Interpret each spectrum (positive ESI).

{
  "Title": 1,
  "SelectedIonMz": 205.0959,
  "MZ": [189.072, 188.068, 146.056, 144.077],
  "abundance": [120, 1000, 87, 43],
  "ann": ["", "C11H10NO2+", "", ""]
}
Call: [M+H]+ of C11H12N2O2, probably Tryptophan, NC(Cc1c[nH]c2ccccc12)C(=O)O. Likely class: Indoles and derivatives. A better scan would help confirm this. Retention 1.3 min.
Structure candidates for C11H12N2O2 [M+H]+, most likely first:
0.87 Tryptophan, NC(Cc1c[nH]c2ccccc12)C(=O)O
0.13 other

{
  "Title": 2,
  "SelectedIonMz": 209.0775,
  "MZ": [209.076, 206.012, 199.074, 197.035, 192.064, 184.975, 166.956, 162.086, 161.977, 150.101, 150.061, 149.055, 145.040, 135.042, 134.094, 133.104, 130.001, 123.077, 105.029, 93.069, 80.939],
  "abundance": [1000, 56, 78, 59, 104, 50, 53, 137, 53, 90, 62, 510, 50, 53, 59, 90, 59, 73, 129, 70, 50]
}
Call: Tentative composition C9H14NaO4+. A better scan would help confirm this. Retention 1.1 min.

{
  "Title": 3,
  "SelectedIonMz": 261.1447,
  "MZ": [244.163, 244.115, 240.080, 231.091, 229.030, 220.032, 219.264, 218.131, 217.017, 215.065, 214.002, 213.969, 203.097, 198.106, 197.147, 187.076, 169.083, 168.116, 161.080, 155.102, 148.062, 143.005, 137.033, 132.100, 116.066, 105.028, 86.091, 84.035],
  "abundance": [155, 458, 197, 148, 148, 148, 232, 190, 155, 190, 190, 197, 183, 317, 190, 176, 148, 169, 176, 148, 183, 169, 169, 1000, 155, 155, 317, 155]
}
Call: Tentative composition C11H21N2O5+. Retention 1.7 min.

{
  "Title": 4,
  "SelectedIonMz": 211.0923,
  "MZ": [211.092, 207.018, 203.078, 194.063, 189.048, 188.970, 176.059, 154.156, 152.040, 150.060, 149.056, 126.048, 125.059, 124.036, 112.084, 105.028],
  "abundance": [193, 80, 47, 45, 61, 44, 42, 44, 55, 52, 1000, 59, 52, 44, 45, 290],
  "ann": ["precursor", "", "", "", "", "", "", "", "", "", "C7H10NaO2+", "", "C7H9O2+", "", "", ""]
}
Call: Tentative composition C9H16NaO4+. A better scan would help confirm this. Retention 0.5 min.

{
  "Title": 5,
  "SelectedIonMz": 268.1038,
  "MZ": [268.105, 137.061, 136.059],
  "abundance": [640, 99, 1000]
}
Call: Ion C10H14N5O4+, likely [M+H]+ of C10H13N5O4; structure open. Retention 0.4 min.
Structure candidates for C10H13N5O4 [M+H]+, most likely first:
0.25 Adenosine, Nc1ncnc2c1ncn2C1OC(CO)C(O)C1O
0.04 2-(6-aminopurin-9-yl)-5-methoxyoxolane-3,4-diol, COC1OC(n2cnc3c(N)ncnc32)C(O)C1O
0.71 other

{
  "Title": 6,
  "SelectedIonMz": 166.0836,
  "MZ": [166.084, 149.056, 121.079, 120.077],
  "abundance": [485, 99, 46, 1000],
  "ann": ["precursor", "C7H10NaO2+", "", "C6H11NNa+"]
}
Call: Tentative composition C7H13NNaO2+. Another ion of the same compound would help confirm this. Retention 0.6 min.

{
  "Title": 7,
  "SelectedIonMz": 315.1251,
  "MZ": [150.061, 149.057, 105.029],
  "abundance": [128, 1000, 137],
  "ann": ["", "C9H9O2+ (piece *CCOC(=O)c1ccccc1)", ""]
}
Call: [M+H]+ of C18H18O5, probably Diethylene glycol dibenzoate, O=C(OCCOCCOC(=O)c1ccccc1)c1ccccc1. A better scan would help confirm this. Retention 0.4 min.
Structure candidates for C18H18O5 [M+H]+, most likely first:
0.82 Diethylene glycol dibenzoate, O=C(OCCOCCOC(=O)c1ccccc1)c1ccccc1
0.18 other

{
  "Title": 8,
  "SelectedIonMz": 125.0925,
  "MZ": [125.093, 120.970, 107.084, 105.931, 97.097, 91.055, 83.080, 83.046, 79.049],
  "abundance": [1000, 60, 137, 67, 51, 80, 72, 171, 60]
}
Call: Tentative composition C6H14NaO+. A better scan would help confirm this. Retention 1.4 min.

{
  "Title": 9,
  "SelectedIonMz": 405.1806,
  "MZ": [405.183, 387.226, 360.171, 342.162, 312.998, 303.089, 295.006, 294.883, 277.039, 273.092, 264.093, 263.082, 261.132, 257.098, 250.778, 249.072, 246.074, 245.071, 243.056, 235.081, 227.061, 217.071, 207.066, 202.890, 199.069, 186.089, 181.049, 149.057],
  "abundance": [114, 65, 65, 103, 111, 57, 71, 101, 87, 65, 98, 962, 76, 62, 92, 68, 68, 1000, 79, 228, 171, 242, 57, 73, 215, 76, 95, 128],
  "ann": ["precursor", "", "", "", "", "", "", "", "", "C19H13O2+", "", "", "", "", "", "", "", "C16H9N2O+", "", "", "", "", "C11H11O4+", "", "C8H11N2O4+", "C12H12NO+", "C9H9O4+", ""]
}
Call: Tentative composition C24H25N2O4+. Retention 1.5 min.

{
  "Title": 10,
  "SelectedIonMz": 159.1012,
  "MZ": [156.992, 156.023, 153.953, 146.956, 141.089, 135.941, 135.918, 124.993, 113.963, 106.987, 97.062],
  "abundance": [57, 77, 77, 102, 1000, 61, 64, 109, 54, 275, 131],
  "ann": ["", "", "", "", "C8H13O2+", "", "", "", "", "", ""]
}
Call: Ion C8H15O3+, likely [M+H]+ of C8H14O3; structure open. A better scan would help confirm this. Retention 1.7 min.

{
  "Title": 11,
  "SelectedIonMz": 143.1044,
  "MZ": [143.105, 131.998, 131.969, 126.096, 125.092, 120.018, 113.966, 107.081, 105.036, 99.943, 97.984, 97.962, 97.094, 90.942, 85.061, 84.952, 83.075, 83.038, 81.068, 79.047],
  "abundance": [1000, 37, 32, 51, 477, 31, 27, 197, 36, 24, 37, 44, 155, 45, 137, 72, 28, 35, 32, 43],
  "ann": ["precursor", "", "", "", "C6H14NaO+", "", "", "", "", "", "", "", "", "", "", "", "", "", "", ""]
}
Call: Tentative composition C6H16NaO2+. Another ion of the same compound would help confirm this. Retention 1.4 min.

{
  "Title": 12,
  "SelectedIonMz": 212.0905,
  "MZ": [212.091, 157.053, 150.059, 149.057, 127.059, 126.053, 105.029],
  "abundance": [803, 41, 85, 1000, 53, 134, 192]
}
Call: Ion C10H14NO4+, likely [M+NH4]+ of C10H10O4; structure open. Much of the strong signal is not assigned to this ion. Retention 0.6 min.

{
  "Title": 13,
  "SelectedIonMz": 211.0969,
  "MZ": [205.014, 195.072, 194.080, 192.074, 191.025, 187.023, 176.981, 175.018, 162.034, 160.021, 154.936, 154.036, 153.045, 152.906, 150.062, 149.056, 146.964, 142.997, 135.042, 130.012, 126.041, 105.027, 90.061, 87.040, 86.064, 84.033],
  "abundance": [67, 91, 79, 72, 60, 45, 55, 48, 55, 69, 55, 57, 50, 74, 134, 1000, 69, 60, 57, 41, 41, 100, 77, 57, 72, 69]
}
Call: Composition C11H15O4+; not identified further. A better scan would help confirm this. Much of the strong signal is not assigned to this ion. Retention 0.4 min.

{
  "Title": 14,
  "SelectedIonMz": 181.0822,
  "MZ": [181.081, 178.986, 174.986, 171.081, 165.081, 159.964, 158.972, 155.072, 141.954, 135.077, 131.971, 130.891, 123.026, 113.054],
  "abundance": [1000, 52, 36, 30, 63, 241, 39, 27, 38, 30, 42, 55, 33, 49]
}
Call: Likely inorganic or metal-containing ion. A better scan would help confirm this. Retention 1.6 min.

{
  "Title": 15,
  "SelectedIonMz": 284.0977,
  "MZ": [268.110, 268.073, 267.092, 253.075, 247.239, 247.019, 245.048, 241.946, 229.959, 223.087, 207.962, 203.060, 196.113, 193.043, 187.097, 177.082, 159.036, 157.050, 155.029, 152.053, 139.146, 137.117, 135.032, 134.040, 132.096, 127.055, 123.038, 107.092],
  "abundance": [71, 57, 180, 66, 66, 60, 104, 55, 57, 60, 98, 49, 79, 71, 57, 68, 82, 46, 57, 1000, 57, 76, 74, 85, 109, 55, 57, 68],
  "ann": ["", "", "", "", "", "", "", "", "", "", "", "", "", "", "", "", "", "", "", "", "", "", "", "", "", "", "C2H7N2O4+", ""]
}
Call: Tentative composition C10H14N5O5+. Retention 0.4 min.

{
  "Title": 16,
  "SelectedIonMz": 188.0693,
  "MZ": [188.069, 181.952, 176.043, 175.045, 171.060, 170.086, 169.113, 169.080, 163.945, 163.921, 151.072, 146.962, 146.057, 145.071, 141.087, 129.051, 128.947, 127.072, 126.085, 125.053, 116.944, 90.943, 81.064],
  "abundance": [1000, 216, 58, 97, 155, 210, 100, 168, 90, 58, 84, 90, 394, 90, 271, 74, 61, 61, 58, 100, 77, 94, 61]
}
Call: Composition C11H10NO2+; not identified further. A better scan would help confirm this. Much of the strong signal is not assigned to this ion. Retention 1.2 min.

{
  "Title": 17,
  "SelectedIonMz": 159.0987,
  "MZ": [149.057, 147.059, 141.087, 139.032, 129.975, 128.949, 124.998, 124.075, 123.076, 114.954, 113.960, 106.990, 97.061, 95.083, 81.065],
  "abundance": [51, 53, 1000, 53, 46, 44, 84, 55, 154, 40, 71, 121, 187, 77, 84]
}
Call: Losses from the precursor: H2O to 141.087, 2 H2O to 123.076. Retention 1.7 min.

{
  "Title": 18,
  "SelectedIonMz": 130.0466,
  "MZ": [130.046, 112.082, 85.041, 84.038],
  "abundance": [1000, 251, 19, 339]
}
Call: Composition C3H9NNaO3+; not identified further. A better scan would help confirm this. Retention 0.3 min.

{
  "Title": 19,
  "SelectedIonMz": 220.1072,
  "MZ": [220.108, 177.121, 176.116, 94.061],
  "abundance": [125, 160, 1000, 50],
  "ann": ["precursor", "", "C10H14N3+", ""]
}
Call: Tentative composition C11H14N3O2+. This spectrum alone may not be enough to confirm it. Retention 0.6 min.

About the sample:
Organism or sample type: Homo sapiens
Acquired on: maXis
Sample metadata: material: skin; clinical group: healthy
Study: DrugMetabolism
Repository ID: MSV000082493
